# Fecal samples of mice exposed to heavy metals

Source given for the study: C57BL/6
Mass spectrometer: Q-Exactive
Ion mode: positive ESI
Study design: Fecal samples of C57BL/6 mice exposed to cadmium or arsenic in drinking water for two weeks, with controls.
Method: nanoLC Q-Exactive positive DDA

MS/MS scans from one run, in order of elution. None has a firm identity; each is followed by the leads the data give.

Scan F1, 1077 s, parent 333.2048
strong (>30%): 333.2046 [C18H30NaO4+ (precursor)] 315.1949 [C18H28NaO3+] 300.0626 279.2317 224.0649 109.1019 [C8H13+] 95.0862 [C7H11+] 81.0707 [C6H9+] 67.0550 [C5H7+]
medium (5-30%): 315.0980 280.2320 269.1901 [C17H26NaO+] 226.0433 223.0647 173.1313 162.1011 147.1175 [C11H15+] 135.1169 [C10H15+] 129.0262 123.1175 [C9H15+] 123.0806 [C8H11O+] 121.1018 [C9H13+] 111.0445 [C6H7O2+] 107.0863 [C8H11+] 99.0809 [C6H11O+] 97.1019 [C7H13+] 97.0655 [C6H9O+] 95.0498 [C6H7O+] 93.0705 [C7H9+] 85.0656 [C5H9O+] 83.0865 [C6H11+] 83.0498 [C5H7O+] 71.0862 [C5H11+] 71.0500 [C4H7O+] 69.0708 [C5H9+] 57.0708 [C4H9+]
Call: Tentative composition C18H30NaO4+.

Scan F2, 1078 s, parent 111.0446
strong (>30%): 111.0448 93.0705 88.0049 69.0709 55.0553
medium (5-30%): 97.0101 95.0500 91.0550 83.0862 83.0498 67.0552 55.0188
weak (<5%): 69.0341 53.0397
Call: Ion C6H7O2+, likely [M+H]+ of C6H6O2; structure open.

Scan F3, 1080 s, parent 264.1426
strong (>30%): 216.1390 [C14H18NO+] 201.1153 [C13H15NO+•] 89.0427 [C4H9S+]
medium (5-30%): 225.0432 171.1383 57.0708 [C4H9+]
weak (<5%): 241.9870 216.1181 188.1074 107.0499 95.0862
Call: Tentative composition C15H22NOS+.

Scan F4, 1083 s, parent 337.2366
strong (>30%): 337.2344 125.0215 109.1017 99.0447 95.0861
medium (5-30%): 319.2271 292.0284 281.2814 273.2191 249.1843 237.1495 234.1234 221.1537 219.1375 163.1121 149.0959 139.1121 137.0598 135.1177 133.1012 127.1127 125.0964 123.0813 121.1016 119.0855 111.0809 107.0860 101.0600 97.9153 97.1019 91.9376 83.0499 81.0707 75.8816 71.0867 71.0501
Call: Neutral losses: H2O to 319.2271. Fragments with one fitting formula: 135.1177 C10H15+, 133.1012 C10H13+, 127.1127 C8H15O+, 123.0813 C8H11O+, 121.1016 C9H13+, 119.0855 C9H11+, 111.0809 C7H11O+, 109.1017 C8H13+, 107.0860 C8H11+, 99.0447 C5H7O2+, 97.1019 C7H13+, 95.0861 C7H11+, 83.0499 C5H7O+, 81.0707 C6H9+, 71.0501 C4H7O+. Formula: undetermined. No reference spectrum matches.

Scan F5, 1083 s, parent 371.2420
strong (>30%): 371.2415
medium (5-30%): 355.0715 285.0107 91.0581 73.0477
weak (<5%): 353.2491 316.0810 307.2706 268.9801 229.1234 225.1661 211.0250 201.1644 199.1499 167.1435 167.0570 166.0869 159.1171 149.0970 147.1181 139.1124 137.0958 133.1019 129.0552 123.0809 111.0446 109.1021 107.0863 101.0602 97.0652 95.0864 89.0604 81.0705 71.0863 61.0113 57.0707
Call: Likely siloxane background ion.

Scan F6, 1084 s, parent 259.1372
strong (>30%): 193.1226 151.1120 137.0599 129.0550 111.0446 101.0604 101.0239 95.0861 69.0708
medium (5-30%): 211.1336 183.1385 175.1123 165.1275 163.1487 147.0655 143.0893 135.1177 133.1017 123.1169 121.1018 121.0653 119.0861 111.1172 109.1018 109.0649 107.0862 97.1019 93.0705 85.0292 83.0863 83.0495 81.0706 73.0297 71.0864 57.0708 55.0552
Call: Ranked ion formulas (unconfirmed): C13H23O3S+ (96% of fragment height). Assuming C13H23O3S+: main product ions: 211.1336 C12H19O3+, 193.1226 C12H17O2+, 183.1385 C11H19O2+, 175.1123 C12H15O+, 165.1275 C11H17O+, 163.1487 C12H19+, 151.1120 C10H15O+, 143.0893 C8H15S+, 137.0599 C8H9O2+, 135.1177 C10H15+, 133.1017 C10H13+, 129.0550 C6H9O3+, 123.1169 C9H15+, 121.1018 C9H13+, 121.0653 C8H9O+, 119.0861 C9H11+, 111.1172 C8H15+, 111.0446 C6H7O2+, 109.1018 C8H13+, 109.0649 C7H9O+, 107.0862 C8H11+, 101.0604 C5H9O2+, 101.0239 C4H5O3+, 97.1019 C7H13+, 95.0861 C7H11+, 93.0705 C7H9+, 85.0292 C4H5O2+, 83.0863 C6H11+, 83.0495 C5H7O+, 81.0706 C6H9+, 73.0297 C3H5O2+, 71.0864 C5H11+, 69.0708 C5H9+, 57.0708 C4H9+, 55.0552 C4H7+. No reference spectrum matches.

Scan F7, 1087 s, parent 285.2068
strong (>30%): 239.2013 [C15H27O2+] 221.1543 [C14H21O2+] 203.1438 [C14H19O+] 185.1332 [C14H17+] 175.1487 [C13H19+] 161.1328 123.1175 [C9H15+] 121.1016 [C9H13+] 109.1016 [C8H13+] 109.0654 [C7H9O+] 97.1018 [C7H13+] 95.0863 [C7H11+] 83.0863 [C6H11+] 81.0708 [C6H9+] 57.0708 [C4H9+]
medium (5-30%): 267.1966 [C16H27O3+] 249.1849 193.1601 [C13H21O+] 147.1167 [C11H15+] 135.1175 [C10H15+] 125.0963 [C8H13O+] 123.0809 [C8H11O+] 119.0856 [C9H11+] 113.0967 [C7H13O+] 111.1176 [C8H15+] 111.0807 [C7H11O+] 107.0863 [C8H11+] 105.0705 [C8H9+] 99.0814 [C6H11O+] 97.0653 [C6H9O+] 93.0708 [C7H9+] 85.1019 [C6H13+] 85.0658 [C5H9O+] 71.0864 [C5H11+] 69.0707 [C5H9+] 67.0551 [C5H7+]
Call: A weak lead: FA 14:2;O2 ethyl ester, C16H28O4, [M+H]+.

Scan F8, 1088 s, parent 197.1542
strong (>30%): 197.1542 [C12H21O2+ (precursor)] 179.1437 [C12H19O+] 161.1331 [C12H17+] 151.1485 [C11H19+] 137.0963 [C9H13O+] 123.0807 [C8H11O+] 119.0495 109.1015 [C8H13+] 105.0341 95.0861 [C7H11+] 81.0706 [C6H9+] 57.0709 [C4H9+]
medium (5-30%): 179.1069 179.0708 161.0966 143.0039 141.0904 139.0756 [C8H11O2+] 137.1328 [C10H17+] 137.0602 135.1171 [C10H15+] 123.1168 [C9H15+] 121.1016 [C9H13+] 119.0858 [C9H11+] 113.0609 [C6H9O2+] 109.0657 [C7H9O+] 97.1018 [C7H13+] 97.0654 [C6H9O+] 93.0704 [C7H9+] 83.0863 [C6H11+] 71.0502 [C4H7O+] 69.0707 [C5H9+] 67.0552 [C5H7+] 55.0551 [C4H7+]
Call: The ion is C12H21O2+.

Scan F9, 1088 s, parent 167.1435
strong (>30%): 167.1435 [C11H19O+ (precursor)] 149.1333 [C11H17+] 149.0455 121.1017 [C9H13+] 121.0656 107.0862 [C8H11+] 107.0498 93.0708 [C7H9+]
medium (5-30%): 149.0965 149.0611 149.0242 139.1114 139.0765 138.8922 126.9725 123.1176 [C9H15+] 123.0812 [C8H11O+] 121.0848 111.0809 [C7H11O+] 109.1018 [C8H13+] 109.0656 [C7H9O+] 105.0342 97.0657 [C6H9O+] 95.0864 [C7H11+] 91.0442 84.9605 83.0863 [C6H11+] 83.0499 [C5H7O+] 81.0708 [C6H9+] 79.0551 [C6H7+] 69.0709 [C5H9+] 57.0344 [C3H5O+] 55.0552 [C4H7+]
weak (<5%): 125.0962 [C8H13O+]
Call: The ion is C11H19O+.

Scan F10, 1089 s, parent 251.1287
strong (>30%): 149.0238 [C8H5O3+]
medium (5-30%): 251.1270 [C14H19O4+ (precursor)] 177.0554 [C10H9O3+] 98.9848 57.0709 [C4H9+]
weak (<5%): 135.1174 123.0809 121.1017 109.1017 95.0862 [C7H11+] 81.0707
Call: Ion C14H19O4+, likely [M+H]+ of C14H18O4; structure open. Class: Benzene and substituted derivatives.
Candidates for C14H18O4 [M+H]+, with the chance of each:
2-O-butyl 1-O-ethyl benzene-1,2-dicarboxylate, CCCCOC(=O)c1ccccc1C(=O)OCC (7%)
1-O-ethyl 2-O-(2-methylpropyl) benzene-1,2-dicarboxylate, CCOC(=O)c1ccccc1C(=O)OCC(C)C (4%)
other (89%)

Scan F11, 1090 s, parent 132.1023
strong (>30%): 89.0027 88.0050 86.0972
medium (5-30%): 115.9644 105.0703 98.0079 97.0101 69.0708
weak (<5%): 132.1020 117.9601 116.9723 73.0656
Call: Ion C6H14NO2+, likely [M+H]+ of C6H13NO2; structure open. Much of the strong signal is not assigned to this ion.

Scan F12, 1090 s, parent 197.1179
strong (>30%): 179.1437 151.1484 137.1330 137.0966 [C9H13O+] 123.0810 [C8H11O+] 109.1018 [C8H13+] 95.0862 [C7H11+] 83.0863 [C6H11+] 57.0709 [C4H9+]
medium (5-30%): 179.1079 [C11H15O2+] 161.1327 139.1121 [C9H15O+] 139.0758 [C8H11O2+] 137.0604 [C8H9O2+] 135.1173 [C10H15+] 127.0757 [C7H11O2+] 123.1172 [C9H15+] 121.1015 [C9H13+] 119.0496 [C8H7O+] 105.0341 [C7H5O+] 85.0655 [C5H9O+] 81.0707 [C6H9+] 69.0707 [C5H9+] 67.0551 [C5H7+]
weak (<5%): 197.1163 [C11H17O3+ (precursor)] 155.1076 151.1127 141.0909 [C8H13O2+] 133.1012 111.0808 [C7H11O+] 109.0652 [C7H9O+] 107.0860 97.1016 97.0655 [C6H9O+] 71.0863 [C5H11+] 71.0499 [C4H7O+]
Call: The ion is C11H17O3+.

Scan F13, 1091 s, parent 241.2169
strong (>30%): 200.2017 95.0862 [C7H11+] 69.0709 [C5H9+]
medium (5-30%): 241.2178 [C15H29O2+ (precursor)] 225.0429 223.2062 [C15H27O+] 205.1963 [C15H25+] 163.1486 [C12H19+] 149.1329 135.1171 123.1172 [C9H15+] 123.0811 [C8H11O+] 121.1018 [C9H13+] 111.1177 [C8H15+] 111.0806 [C7H11O+] 109.1019 [C8H13+] 107.0861 [C8H11+] 105.0343 97.1020 [C7H13+] 97.0653 [C6H9O+] 93.0707 [C7H9+] 85.1016 [C6H13+] 83.0863 [C6H11+] 83.0497 [C5H7O+] 81.0706 [C6H9+] 79.0552 [C6H7+] 71.0864 [C5H11+] 67.0552 [C5H7+] 57.0709 [C4H9+] 55.0552 [C4H7+]
weak (<5%): 223.1692 177.1640 [C13H21+] 139.1123 [C9H15O+] 137.0965 85.0658 [C5H9O+] 71.0500 [C4H7O+]
Call: The ion is C15H29O2+.

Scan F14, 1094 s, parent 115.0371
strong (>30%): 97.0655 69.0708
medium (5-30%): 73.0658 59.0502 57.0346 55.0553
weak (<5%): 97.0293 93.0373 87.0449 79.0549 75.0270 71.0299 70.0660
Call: Tentative composition C3H8NaO3+. Another ion of the same compound would help confirm this. Much of the strong signal is not assigned to this ion.

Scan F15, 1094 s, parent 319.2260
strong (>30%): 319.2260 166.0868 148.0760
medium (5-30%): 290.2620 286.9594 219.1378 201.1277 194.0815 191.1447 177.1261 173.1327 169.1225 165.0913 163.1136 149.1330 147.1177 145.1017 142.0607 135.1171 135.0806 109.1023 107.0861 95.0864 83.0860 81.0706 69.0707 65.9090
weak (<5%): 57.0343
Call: Fragments with one fitting formula: 173.1327 C13H17+, 149.1330 C11H17+, 147.1177 C11H15+, 145.1017 C11H13+, 135.1171 C10H15+, 109.1023 C8H13+, 107.0861 C8H11+, 95.0864 C7H11+, 83.0860 C6H11+, 81.0706 C6H9+, 69.0707 C5H9+, 57.0343 C3H5O+. Formula: undetermined. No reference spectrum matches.

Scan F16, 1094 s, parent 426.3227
strong (>30%): 355.2644 [C24H35O2+]
medium (5-30%): 373.2762 [C24H37O3+] 337.2550 [C24H33O+] 227.1803 [C17H23+] 159.1173 [C12H15+] 147.1171 [C11H15+] 145.1015 [C11H13+] 135.1176 [C10H15+] 123.0818 [C8H11O+] 121.1016 [C9H13+] 109.1017 [C8H13+] 107.0858 [C8H11+]
weak (<5%): 247.1685 213.1638 199.1492 [C15H19+] 173.1320 161.1324 86.0973 81.0709 [C6H9+] 79.0552 [C6H7+] 63.9419
Call: [M+NH4]+ of C24H40O5; best candidate, uncertain: Muricholic acid, CC(CCC(=O)O)C1CCC2C3C(O)C(O)C4CC(O)CCC4(C)C3CCC12C. Class: Steroids and steroid derivatives.
Candidates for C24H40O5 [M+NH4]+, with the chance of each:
Muricholic acid, CC(CCC(=O)O)C1CCC2C3C(O)C(O)C4CC(O)CCC4(C)C3CCC12C (70%)
CC(CCC(=O)O)C1CCC2C3C(O)CC4CC(O)CCC4(C)C3C(O)CC12C (5%)
other (25%)
